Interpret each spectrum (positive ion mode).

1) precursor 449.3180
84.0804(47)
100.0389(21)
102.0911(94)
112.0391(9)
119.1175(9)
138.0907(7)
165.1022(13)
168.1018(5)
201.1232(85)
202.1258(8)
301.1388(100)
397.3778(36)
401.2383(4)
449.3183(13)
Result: Fragments with one fitting formula: 119.1175 C5H15N2O+, 112.0391 C5H6NO2+, 100.0389 C4H6NO2+, 84.0804 C5H10N+. Formula: undetermined. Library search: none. Retention time: 858 s.

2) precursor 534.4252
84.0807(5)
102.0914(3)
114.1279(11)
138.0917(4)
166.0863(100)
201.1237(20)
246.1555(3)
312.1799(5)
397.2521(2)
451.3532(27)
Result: Fragments with one fitting formula: 114.1279 C7H16N+, 84.0807 C5H10N+. Tentative formulas, best first: C31H56N3O4+ (85% of fragment height). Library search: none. Retention time: 884 s.

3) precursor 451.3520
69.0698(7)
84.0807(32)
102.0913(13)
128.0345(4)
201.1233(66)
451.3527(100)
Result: Tentative formulas, best first: C26H47N2O4+ (100% of fragment height). If right, neutral C26H46N2O4, [M+H]+. If C26H47N2O4+: peaks explained: 201.1233 C9H17N2O3+, 128.0345 C5H6NO3+, 102.0913 C5H12NO+, 84.0807 C5H10N+, 69.0698 C5H9+. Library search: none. Retention time: 884 s.

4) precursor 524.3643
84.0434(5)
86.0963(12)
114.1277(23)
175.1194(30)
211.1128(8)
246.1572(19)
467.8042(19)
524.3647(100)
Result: Fragments with one fitting formula: 114.1277 C7H16N+, 86.0963 C5H12N+. Formula: undetermined. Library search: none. Retention time: 885 s.

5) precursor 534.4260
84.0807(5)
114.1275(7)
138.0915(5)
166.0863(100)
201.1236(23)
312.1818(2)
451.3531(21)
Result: Fragments with one fitting formula: 114.1275 C7H16N+, 84.0807 C5H10N+. Tentative formulas, best first: C31H56N3O4+ (96% of fragment height). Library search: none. Retention time: 886 s.

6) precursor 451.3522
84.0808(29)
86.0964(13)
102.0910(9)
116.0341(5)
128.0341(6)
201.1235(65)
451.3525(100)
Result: Tentative formulas, best first: C26H47N2O4+ (100% of fragment height). If right, neutral C26H46N2O4, [M+H]+. If C26H47N2O4+: fragments: 201.1235 C9H17N2O3+, 128.0341 C5H6NO3+, 116.0341 C4H6NO3+, 102.0910 C5H12NO+, 86.0964 C5H12N+, 84.0808 C5H10N+. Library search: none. Retention time: 886 s.

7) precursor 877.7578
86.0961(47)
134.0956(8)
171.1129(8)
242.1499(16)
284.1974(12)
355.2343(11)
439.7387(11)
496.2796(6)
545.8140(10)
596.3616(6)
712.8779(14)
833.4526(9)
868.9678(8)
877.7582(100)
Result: Fragments with one fitting formula: 134.0956 C9H12N+, 86.0961 C5H12N+. Formula: undetermined. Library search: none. Retention time: 891 s.

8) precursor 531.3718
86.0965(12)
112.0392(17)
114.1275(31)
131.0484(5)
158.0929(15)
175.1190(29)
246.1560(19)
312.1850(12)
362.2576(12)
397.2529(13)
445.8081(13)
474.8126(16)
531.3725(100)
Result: Fragments with one fitting formula: 114.1275 C7H16N+, 112.0392 C5H6NO2+, 86.0965 C5H12N+. Formula: undetermined. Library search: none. Retention time: 903 s.

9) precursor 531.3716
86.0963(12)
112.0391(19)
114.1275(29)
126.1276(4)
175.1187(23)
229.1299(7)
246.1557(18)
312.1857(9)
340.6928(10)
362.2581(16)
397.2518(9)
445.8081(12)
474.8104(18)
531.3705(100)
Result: Fragments with one fitting formula: 126.1276 C8H16N+, 114.1275 C7H16N+, 112.0391 C5H6NO2+, 86.0963 C5H12N+. Formula: undetermined. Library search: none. Retention time: 904 s.

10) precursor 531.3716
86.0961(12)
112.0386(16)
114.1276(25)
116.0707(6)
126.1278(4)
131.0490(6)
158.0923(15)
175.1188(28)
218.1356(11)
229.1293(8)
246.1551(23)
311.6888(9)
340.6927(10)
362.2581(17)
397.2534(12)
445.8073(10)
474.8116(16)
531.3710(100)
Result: Fragments with one fitting formula: 126.1278 C8H16N+, 116.0707 C5H10NO2+, 114.1276 C7H16N+, 112.0386 C5H6NO2+, 86.0961 C5H12N+. Formula: undetermined. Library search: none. Retention time: 906 s.

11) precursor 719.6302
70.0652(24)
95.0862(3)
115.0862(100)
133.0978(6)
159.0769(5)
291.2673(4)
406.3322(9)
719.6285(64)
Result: C44H83N2O5+; most likely C44H82N2O5 as [M+H]+. No structure assigned. Class: Carboxylic acids and derivatives. Retention time: 913 s.
Annotated peaks: 719.6285 = C44H83N2O5+ (precursor) | 406.3322 = C25H44NO3+ | 159.0769 = C6H11N2O3+ | 133.0978 = C5H13N2O2+ | 115.0862 = C5H11N2O+ | 70.0652 = C4H8N+
Candidates for C44H82N2O5 [M+H]+, with the chance of each: CCCCCCCCC=CC(CCCCCCCCC(=O)NC(CCCN)C(=O)O)OC(=O)CCCCCCCC=CCCCCCCCCC 0.22 | CCCCCCCCC=CCCCCCCCC(CC(=O)NC(CCCN)C(=O)O)OC(=O)CCCCCCCC=CCCCCCCCCC (in silico) 0.03 | something else 0.75

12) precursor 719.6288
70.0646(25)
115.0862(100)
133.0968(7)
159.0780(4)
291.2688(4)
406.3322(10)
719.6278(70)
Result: C44H83N2O5+; most likely C44H82N2O5 as [M+H]+. No structure assigned. Class: Carboxylic acids and derivatives. Retention time: 915 s.
Annotated peaks: 719.6278 = C44H83N2O5+ (precursor) | 406.3322 = C25H44NO3+ | 133.0968 = C5H13N2O2+ | 115.0862 = C5H11N2O+ | 70.0646 = C4H8N+
Candidates for C44H82N2O5 [M+H]+, with the chance of each: CCCCCCCCC=CC(CCCCCCCCC(=O)NC(CCCN)C(=O)O)OC(=O)CCCCCCCC=CCCCCCCCCC 0.22 | CCCCCCCCC=CCCCCCCCC(CC(=O)NC(CCCN)C(=O)O)OC(=O)CCCCCCCC=CCCCCCCCCC (in silico) 0.03 | something else 0.75

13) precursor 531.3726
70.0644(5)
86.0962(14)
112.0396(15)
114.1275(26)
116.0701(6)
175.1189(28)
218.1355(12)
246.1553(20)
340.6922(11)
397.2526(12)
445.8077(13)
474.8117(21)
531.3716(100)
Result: Fragments with one fitting formula: 116.0701 C5H10NO2+, 114.1275 C7H16N+, 112.0396 C5H6NO2+, 86.0962 C5H12N+, 70.0644 C4H8N+. Formula: undetermined. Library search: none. Retention time: 918 s.

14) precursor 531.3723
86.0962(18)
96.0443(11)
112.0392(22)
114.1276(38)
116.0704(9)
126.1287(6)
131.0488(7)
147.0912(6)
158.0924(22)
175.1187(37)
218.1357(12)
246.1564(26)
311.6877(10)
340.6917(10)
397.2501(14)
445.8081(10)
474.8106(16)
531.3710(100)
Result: Fragments with one fitting formula: 147.0912 C9H11N2+, 126.1287 C8H16N+, 116.0704 C5H10NO2+, 114.1276 C7H16N+, 112.0392 C5H6NO2+, 86.0962 C5H12N+. Formula: undetermined. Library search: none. Retention time: 921 s.

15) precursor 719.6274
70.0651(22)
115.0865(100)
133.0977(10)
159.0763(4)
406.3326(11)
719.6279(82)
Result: C44H83N2O5+; most likely C44H82N2O5 as [M+H]+. No structure assigned. Class: Carboxylic acids and derivatives. Retention time: 922 s.
Annotated peaks: 719.6279 = C44H83N2O5+ (precursor) | 406.3326 = C25H44NO3+ | 133.0977 = C5H13N2O2+ | 115.0865 = C5H11N2O+ | 70.0651 = C4H8N+
Candidates for C44H82N2O5 [M+H]+, with the chance of each: CCCCCCCCC=CC(CCCCCCCCC(=O)NC(CCCN)C(=O)O)OC(=O)CCCCCCCC=CCCCCCCCCC 0.22 | CCCCCCCCC=CCCCCCCCC(CC(=O)NC(CCCN)C(=O)O)OC(=O)CCCCCCCC=CCCCCCCCCC (in silico) 0.03 | something else 0.75

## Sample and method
Sample origin: Pleionea
Mass spectrometer: impact II
Study design: Bacteria isolated from Scleractinia corals were cultured on agar or in broth and extracted, either wet or lyophilized. Extracts were tested for activity against pathogenic Vibrio, relevant to Stony Coral Tissue Loss Disease. Media, solvent and LC-MS blanks are included.
Sample metadata: medium: agar; strain: Cn-H1-48; extract: Wet
Study: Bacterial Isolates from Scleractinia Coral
